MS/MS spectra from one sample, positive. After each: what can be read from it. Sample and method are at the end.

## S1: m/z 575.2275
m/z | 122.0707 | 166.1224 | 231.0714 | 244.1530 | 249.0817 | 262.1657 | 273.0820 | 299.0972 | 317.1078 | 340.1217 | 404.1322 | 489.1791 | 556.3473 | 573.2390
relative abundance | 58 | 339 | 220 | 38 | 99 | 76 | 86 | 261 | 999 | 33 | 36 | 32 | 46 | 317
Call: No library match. No formula scored well. Small ions: 166.1224 C10H16NO+, 122.0707 C6H8N3+. RT = 241 s

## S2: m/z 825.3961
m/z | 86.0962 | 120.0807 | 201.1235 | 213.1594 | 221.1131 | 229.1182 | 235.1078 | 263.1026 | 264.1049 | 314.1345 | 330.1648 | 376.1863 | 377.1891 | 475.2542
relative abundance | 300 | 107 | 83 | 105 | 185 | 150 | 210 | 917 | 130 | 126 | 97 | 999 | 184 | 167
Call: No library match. No formula scored well. Small ions: 120.0807 C8H10N+, 86.0962 C5H12N+. Commonly read as 86.0962 (leucine or isoleucine immonium), though other structures fit. RT = 209 s

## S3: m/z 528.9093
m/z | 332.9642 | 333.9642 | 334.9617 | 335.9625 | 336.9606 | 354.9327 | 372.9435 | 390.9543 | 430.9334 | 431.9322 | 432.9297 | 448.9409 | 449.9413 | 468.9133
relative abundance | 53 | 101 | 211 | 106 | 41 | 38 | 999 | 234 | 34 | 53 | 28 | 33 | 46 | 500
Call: Reads as inorganic or metal-containing ion. RT = 42 s

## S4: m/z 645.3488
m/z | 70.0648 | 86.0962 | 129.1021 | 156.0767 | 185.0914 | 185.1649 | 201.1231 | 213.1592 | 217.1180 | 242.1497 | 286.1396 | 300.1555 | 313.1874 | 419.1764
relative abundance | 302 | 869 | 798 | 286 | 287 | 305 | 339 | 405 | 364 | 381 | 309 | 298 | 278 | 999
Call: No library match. No formula scored well. Small ions: 129.1021 C6H13N2O+, 86.0962 C5H12N+, 70.0648 C4H8N+. Commonly read as 86.0962 (leucine or isoleucine immonium), 70.0648 (proline immonium), though other structures fit. RT = 175 s

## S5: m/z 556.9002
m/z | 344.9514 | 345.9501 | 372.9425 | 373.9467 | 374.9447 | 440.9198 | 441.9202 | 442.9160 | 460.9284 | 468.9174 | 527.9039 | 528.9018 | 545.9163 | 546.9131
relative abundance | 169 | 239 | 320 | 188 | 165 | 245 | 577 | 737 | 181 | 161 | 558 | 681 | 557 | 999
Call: Reads as inorganic or metal-containing ion. RT = 41 s

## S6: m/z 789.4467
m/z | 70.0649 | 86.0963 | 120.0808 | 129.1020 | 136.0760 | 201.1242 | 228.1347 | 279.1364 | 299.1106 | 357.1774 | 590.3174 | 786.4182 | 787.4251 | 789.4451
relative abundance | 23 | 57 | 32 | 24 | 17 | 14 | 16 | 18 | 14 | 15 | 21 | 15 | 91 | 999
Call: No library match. No formula scored well. Small ions: 136.0760 C8H10NO+, 129.1020 C6H13N2O+, 120.0808 C8H10N+, 86.0963 C5H12N+, 70.0649 C4H8N+. Commonly read as 136.0760 (tyrosine immonium), 120.0808 (phenylalanine immonium), 86.0963 (leucine or isoleucine immonium), though other structures fit. RT = 234 s

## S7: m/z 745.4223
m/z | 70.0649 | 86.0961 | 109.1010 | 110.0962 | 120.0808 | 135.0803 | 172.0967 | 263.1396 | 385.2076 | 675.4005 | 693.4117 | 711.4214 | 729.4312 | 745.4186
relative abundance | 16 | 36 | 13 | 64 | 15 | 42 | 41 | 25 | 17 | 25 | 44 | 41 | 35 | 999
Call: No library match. No formula scored well. Small ions: 172.0967 C8H14NO3+, 135.0803 C9H11O+, 120.0808 C8H10N+, 110.0962 C7H12N+, 109.1010 C8H13+, 86.0961 C5H12N+, 70.0649 C4H8N+. Commonly read as 120.0808 (phenylalanine immonium), 86.0961 (leucine or isoleucine immonium), 70.0649 (proline immonium), though other structures fit. RT = 230 s

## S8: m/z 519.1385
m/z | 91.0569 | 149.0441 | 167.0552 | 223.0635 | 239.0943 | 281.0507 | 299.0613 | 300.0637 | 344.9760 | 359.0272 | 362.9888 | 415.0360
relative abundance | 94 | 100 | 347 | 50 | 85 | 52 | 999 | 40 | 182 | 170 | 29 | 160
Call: Reads as siloxane background ion. RT = 9 s

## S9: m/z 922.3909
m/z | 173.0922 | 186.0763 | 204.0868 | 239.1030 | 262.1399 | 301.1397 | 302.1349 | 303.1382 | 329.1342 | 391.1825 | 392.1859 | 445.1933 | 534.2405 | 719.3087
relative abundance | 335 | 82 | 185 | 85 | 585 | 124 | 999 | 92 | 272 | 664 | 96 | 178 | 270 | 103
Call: Likely (NAG)(anNAM)-AemA, CC(=O)NC1C(OC2C3COC(O3)C(NC(C)=O)C2OC(C)C(=O)NC(C)C(=O)NC(CCC(=O)NC(CCCC(N)C(=O)O)C(=O)NC(C)C(=O)O)C(=O)O)OC(CO)C(O)C1O or a close isomer (C37H59N7O20, [M+H]+). Class: Carboxylic acids and derivatives. RT = 151 s.
Possible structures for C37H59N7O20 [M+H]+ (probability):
  (NAG)(anNAM)-AemA, CC(=O)NC1C(OC2C3COC(O3)C(NC(C)=O)C2OC(C)C(=O)NC(C)C(=O)NC(CCC(=O)NC(CCCC(N)C(=O)O)C(=O)NC(C)C(=O)O)C(=O)O)OC(CO)C(O)C1O, p=23%
  CC(=O)NC1C(OC2C3COC(O3)C(NC(C)=O)C2OC(C)C(=O)NC(C)C(=O)NC(CCC(=O)O)C(=O)NC(CCCC(N)C(=O)O)C(=O)NC(C)C(=O)O)OC(CO)C(O)C1O, p=4%
  none of these, p=73%
Fragment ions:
  719.3087 C29H47N6O15+
  391.1825 C15H27N4O8+
  173.0922 C7H13N2O3+

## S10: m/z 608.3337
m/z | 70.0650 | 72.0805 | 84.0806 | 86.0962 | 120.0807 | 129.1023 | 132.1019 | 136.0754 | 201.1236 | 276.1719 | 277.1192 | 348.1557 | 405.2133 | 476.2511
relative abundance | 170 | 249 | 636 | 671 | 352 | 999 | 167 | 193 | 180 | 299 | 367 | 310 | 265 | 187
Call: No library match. No formula scored well. Small ions: 136.0754 C8H10NO+, 132.1019 C6H14NO2+, 129.1023 C6H13N2O+, 120.0807 C8H10N+, 86.0962 C5H12N+, 84.0806 C5H10N+, 72.0805 C4H10N+, 70.0650 C4H8N+. Commonly read as 136.0754 (tyrosine immonium), 120.0807 (phenylalanine immonium), 86.0962 (leucine or isoleucine immonium), though other structures fit. RT = 187 s

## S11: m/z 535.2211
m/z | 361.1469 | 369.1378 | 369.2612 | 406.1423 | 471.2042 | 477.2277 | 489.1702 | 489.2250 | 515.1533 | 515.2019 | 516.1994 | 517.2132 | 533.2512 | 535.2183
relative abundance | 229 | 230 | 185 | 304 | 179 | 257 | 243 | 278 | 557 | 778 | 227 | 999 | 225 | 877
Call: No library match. No formula scored well. Precursor loses CH2O2 + H2O to 471.2042. RT = 202 s

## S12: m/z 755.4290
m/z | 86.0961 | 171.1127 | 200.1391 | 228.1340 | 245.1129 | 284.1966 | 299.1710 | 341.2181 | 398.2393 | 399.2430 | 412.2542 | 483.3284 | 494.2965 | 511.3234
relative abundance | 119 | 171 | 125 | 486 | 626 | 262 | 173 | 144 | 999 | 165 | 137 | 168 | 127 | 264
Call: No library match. No formula scored well. Small ions: 171.1127 C8H15N2O2+, 86.0961 C5H12N+. RT = 210 s

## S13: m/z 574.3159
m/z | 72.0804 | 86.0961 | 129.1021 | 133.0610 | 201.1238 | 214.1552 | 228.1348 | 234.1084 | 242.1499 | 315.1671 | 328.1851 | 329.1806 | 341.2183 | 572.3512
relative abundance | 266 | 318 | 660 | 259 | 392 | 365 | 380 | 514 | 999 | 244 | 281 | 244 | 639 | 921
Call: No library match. No formula scored well. Small ions: 129.1021 C6H13N2O+, 86.0961 C5H12N+, 72.0804 C4H10N+. Commonly read as 86.0961 (leucine or isoleucine immonium), though other structures fit. RT = 145 s

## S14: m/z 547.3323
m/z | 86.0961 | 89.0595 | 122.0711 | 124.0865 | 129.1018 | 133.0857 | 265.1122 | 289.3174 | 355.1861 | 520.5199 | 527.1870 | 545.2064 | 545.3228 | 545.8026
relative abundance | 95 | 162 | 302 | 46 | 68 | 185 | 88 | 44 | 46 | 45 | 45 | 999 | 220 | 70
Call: Tentative composition C24H51O13+. This ion alone may not settle the call. RT = 218 s

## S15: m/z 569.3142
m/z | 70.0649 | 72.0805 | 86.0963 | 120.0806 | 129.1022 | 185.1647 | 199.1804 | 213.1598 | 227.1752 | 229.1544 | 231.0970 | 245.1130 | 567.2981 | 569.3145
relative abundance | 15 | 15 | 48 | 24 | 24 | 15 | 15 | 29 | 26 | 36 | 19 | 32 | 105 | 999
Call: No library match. No formula scored well. Small ions: 129.1022 C6H13N2O+, 120.0806 C8H10N+, 86.0963 C5H12N+, 72.0805 C4H10N+, 70.0649 C4H8N+. Commonly read as 120.0806 (phenylalanine immonium), 86.0963 (leucine or isoleucine immonium), though other structures fit. RT = 205 s

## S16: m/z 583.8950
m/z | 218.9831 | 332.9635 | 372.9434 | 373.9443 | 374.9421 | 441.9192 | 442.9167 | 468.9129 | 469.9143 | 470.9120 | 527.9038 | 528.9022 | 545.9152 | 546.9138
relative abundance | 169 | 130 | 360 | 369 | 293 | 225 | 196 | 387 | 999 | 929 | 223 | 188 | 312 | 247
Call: Reads as inorganic or metal-containing ion. RT = 40 s

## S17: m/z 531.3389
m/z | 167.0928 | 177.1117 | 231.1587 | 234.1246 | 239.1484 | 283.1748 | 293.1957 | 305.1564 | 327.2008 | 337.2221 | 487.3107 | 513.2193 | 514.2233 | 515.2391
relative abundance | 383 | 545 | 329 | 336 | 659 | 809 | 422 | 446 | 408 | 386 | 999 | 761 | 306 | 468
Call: Likely formula C24H50O12 ([M+H]+, ion C24H51O12+). Class: Organooxygen compounds. This scan alone may not settle the call. RT = 242 s.
Possible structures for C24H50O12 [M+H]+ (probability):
  CCC(COCCOCCOCCO)(COCCOCCOCCO)COCCOCCOCCO, p=9%
  OCCOCCOCCOCCOCCOCCCCC(O)COCCOCCOCCOCCO (in silico), p=4%
  none of these, p=87%
Fragment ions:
  487.3107 C22H47O11+ (loss of C2H4O)
  337.2221 C16H33O7+
  327.2008 C14H31O8+
  293.1957 C14H29O6+
  283.1748 C12H27O7+
  239.1484 C10H23O6+
  234.1246 C14H18O3+•
  231.1587 C12H23O4+
  177.1117 C8H17O4+

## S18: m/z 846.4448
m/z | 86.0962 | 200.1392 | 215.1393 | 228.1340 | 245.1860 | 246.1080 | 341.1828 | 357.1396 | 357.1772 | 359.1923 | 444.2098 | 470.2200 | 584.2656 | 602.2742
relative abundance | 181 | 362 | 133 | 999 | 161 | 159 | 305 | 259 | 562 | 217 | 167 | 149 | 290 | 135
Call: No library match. No formula scored well. Small ions: 86.0962 C5H12N+. Commonly read as 86.0962 (leucine or isoleucine immonium), though other structures fit. RT = 217 s

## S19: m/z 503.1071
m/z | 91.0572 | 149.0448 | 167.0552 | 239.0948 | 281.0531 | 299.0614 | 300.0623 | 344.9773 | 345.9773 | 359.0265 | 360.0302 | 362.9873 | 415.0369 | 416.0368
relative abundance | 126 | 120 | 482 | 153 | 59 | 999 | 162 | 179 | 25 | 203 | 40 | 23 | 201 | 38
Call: Reads as siloxane background ion. RT = 3 s

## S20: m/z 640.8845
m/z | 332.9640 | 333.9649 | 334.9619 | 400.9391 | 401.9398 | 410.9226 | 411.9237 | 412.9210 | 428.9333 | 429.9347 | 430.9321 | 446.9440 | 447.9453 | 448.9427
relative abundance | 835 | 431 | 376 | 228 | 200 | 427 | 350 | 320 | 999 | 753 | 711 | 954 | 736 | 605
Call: Reads as inorganic or metal-containing ion. RT = 38 s

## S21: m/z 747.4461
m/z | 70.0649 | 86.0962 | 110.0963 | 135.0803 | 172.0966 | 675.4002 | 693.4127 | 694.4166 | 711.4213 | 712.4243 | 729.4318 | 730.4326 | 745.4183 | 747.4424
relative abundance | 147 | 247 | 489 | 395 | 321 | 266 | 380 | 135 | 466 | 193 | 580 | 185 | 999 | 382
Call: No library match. No formula scored well. Precursor loses H2O to 729.4318, 2 H2O to 711.4213, 3 H2O to 693.4127. Small ions: 172.0966 C8H14NO3+, 135.0803 C9H11O+, 110.0963 C7H12N+, 86.0962 C5H12N+, 70.0649 C4H8N+. Commonly read as 86.0962 (leucine or isoleucine immonium), though other structures fit. RT = 227 s

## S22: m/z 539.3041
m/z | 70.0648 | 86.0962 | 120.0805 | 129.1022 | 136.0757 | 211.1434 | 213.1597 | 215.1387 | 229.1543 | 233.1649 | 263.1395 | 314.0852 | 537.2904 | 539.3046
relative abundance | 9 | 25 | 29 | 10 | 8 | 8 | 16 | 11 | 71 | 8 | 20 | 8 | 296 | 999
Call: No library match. No formula scored well. Small ions: 120.0805 C8H10N+, 86.0962 C5H12N+. RT = 225 s

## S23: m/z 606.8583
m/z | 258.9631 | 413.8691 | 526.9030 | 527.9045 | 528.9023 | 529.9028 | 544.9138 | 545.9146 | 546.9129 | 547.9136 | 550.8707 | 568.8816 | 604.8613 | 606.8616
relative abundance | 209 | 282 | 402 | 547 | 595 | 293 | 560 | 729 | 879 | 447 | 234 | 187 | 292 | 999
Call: Reads as inorganic or metal-containing ion. RT = 39 s

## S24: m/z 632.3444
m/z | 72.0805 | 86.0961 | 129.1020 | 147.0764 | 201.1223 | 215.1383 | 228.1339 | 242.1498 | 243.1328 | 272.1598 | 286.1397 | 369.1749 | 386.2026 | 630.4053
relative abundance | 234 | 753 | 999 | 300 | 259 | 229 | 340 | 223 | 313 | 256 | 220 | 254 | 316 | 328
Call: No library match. No formula scored well. Small ions: 147.0764 C5H11N2O3+, 129.1020 C6H13N2O+, 86.0961 C5H12N+, 72.0805 C4H10N+. Commonly read as 86.0961 (leucine or isoleucine immonium), though other structures fit. RT = 170 s

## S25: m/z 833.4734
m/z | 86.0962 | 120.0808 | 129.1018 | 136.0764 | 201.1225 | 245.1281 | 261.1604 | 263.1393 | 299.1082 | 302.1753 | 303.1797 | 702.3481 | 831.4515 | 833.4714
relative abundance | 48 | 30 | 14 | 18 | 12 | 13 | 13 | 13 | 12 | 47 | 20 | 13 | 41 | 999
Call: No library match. No formula scored well. Small ions: 120.0808 C8H10N+, 86.0962 C5H12N+. Commonly read as 120.0808 (phenylalanine immonium), 86.0962 (leucine or isoleucine immonium), though other structures fit. RT = 239 s

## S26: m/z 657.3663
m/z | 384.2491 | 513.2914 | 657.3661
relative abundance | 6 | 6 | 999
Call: [M+Na]+ of C28H58O15, probably HO-PEG14-OH, OCCOCCOCCOCCOCCOCCOCCOCCOCCOCCOCCOCCOCCOCCO. Class: Organooxygen compounds. This ion alone may not settle the call. RT = 222 s.
Fragment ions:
  657.3661 C28H58NaO15+ (precursor)
  513.2914 C23H45O12+

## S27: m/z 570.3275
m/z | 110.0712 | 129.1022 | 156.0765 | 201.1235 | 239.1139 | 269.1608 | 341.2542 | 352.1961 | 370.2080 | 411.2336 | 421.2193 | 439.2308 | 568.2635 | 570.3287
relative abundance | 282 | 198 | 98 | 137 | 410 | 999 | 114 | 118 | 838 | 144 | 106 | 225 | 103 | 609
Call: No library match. No formula scored well. Small ions: 156.0765 C6H10N3O2+, 129.1022 C6H13N2O+. RT = 155 s

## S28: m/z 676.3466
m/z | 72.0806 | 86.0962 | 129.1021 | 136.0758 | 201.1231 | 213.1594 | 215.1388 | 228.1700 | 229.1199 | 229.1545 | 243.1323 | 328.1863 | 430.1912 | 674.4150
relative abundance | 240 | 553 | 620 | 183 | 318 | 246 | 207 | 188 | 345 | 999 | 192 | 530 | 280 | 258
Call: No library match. No formula scored well. Small ions: 136.0758 C8H10NO+, 129.1021 C6H13N2O+, 86.0962 C5H12N+, 72.0806 C4H10N+. Commonly read as 136.0758 (tyrosine immonium), 86.0962 (leucine or isoleucine immonium), though other structures fit. RT = 172 s

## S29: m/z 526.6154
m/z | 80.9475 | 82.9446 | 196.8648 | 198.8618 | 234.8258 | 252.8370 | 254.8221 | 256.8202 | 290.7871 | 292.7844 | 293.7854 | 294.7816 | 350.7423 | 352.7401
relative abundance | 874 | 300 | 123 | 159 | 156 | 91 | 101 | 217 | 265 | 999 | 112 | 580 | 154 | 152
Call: Reads as inorganic or metal-containing ion. RT = 50 s

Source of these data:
MS platform: LTQ Orbitrap Elite
Study design: Non-targeted LC-MS/MS of the exometabolome of an Ostreopsis dinoflagellate culture. Supernatant was extracted on PPL cartridges at pH 2 and pH 8 and compared with blanks and a palytoxin standard.
Method: HCD 25 fragmentation
Run type: blank
Data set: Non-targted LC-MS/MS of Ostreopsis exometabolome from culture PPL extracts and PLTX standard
